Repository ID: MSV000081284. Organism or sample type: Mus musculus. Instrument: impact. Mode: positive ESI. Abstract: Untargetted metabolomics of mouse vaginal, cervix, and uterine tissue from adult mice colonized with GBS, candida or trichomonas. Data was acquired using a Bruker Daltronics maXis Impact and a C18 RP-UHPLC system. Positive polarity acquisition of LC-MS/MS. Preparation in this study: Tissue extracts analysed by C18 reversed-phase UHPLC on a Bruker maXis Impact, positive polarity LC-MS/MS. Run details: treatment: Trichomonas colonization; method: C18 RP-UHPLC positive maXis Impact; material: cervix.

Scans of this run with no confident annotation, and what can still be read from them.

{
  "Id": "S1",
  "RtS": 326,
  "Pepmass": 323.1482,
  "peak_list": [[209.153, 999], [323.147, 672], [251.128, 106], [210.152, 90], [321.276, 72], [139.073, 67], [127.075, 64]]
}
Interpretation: Best ion formula, uncertain: C15H24NaO6+. This scan alone may not settle the call.
Assigned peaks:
127.075 = C5H12NaO2+
209.153 = C11H22NaO2+
251.128 = C12H20NaO4+ loss of C3H4O2
323.147 = precursor

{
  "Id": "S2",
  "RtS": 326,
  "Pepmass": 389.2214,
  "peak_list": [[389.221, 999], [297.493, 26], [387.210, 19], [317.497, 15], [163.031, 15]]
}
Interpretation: Best ion formula, uncertain: C23H30N2NaO2+. This scan alone may not settle the call.

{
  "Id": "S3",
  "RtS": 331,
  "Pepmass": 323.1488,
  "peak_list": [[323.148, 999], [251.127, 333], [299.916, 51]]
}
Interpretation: Best ion formula, uncertain: C15H24NaO6+. This scan alone may not settle the call.
Assigned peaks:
251.127 = C12H20NaO4+ loss of C3H4O2
323.148 = precursor

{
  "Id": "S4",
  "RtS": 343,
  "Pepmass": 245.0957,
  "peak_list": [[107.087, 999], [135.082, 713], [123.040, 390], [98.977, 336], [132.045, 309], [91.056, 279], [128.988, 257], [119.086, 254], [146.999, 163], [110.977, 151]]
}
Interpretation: Fragments with one fitting formula: 119.086 C9H11+, 107.087 C8H11+, 91.056 C7H7+. Possible markers: 91.056 (benzyl or tropylium).

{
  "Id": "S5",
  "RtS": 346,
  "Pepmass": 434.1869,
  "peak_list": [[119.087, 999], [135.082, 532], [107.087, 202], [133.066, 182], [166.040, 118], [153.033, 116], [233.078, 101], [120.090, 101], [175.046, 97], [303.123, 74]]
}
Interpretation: Fragments with one fitting formula: 119.087 C9H11+, 107.087 C8H11+.

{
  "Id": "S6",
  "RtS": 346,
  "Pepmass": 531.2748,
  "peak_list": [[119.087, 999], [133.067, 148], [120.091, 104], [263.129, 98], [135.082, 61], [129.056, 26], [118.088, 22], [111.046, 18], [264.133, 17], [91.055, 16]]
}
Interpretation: Fragments with one fitting formula: 135.082 C9H11O+, 119.087 C9H11+.

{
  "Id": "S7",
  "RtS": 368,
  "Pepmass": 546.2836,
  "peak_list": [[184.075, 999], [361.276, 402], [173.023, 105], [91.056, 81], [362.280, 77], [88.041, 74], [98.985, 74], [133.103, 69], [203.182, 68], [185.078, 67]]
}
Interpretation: Ion C26H45NO9P+, likely [M+H]+ of C26H44NO9P; structure open. Likely class: Glycerophospholipids.
Assigned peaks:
88.041 = C3H6NO2+
91.056 = C7H7+
98.985 = H4O4P+
133.103 = C10H13+
173.023 = C3H10O6P+
184.075 = C5H15NO4P+
203.182 = C15H23+
361.276 = C23H37O3+

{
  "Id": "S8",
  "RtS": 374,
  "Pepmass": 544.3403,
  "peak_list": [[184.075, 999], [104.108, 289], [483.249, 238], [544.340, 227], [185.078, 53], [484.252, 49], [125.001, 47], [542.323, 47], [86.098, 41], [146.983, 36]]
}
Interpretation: Probably LPC 20:4, C28H50NO7P, as [M+H]+.
Assigned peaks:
86.098 = C5H12N+
104.108 = C5H14NO+
125.001 = C2H6O4P+
184.075 = C5H15NO4P+
544.340 = precursor
